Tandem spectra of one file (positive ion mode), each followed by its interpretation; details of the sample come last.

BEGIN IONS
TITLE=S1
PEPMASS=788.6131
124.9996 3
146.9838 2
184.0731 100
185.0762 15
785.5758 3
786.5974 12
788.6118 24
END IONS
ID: Ion C44H87NO8P+, likely [M+H]+ of C44H86NO8P; structure open. A better scan would help confirm this. tR 10.5 min.

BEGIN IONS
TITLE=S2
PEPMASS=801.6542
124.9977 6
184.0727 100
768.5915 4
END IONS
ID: Tentatively the lipid PC O-38:2 (C46H90NO7P, [M+H]+). The selected precursor is its M+1 isotope peak. tR 12.1 min.

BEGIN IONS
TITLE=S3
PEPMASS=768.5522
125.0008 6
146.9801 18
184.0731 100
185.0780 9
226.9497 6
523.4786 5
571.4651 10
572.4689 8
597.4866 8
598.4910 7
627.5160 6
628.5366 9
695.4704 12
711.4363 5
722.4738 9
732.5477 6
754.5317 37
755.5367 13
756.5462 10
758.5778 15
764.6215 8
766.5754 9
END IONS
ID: Ion formula probably C43H79NO8P+. tR 16.5 min.
Peaks: 572.4689 C36H62NO4+ | 598.4910 C35H69NO4P+ | 628.5366 C37H75NO4P+ | 754.5317 C42H77NO8P+

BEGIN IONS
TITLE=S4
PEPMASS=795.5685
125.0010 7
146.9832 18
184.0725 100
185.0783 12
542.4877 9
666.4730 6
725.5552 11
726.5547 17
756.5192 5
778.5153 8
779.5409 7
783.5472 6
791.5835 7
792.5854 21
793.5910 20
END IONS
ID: Ion formula probably C45H81NO8P+. tR 15.8 min.

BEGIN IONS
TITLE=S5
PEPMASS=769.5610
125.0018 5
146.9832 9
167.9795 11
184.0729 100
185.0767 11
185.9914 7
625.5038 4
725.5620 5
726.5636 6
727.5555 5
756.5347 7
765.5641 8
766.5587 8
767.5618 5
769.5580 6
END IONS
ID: Ion formula probably C43H79NO8P+. tR 15.6 min.

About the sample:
Sample origin: Homo sapiens
Acquired on: maXis
Study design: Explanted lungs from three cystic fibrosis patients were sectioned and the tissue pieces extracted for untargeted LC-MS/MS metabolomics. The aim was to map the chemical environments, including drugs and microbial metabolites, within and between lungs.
Clinical group: cystic fibrosis
Extract: ethyl acetate:methanol:water 2:2:1
Material: lung tissue
Dataset: Cystic Fibrosis Human lung tissue
Accession: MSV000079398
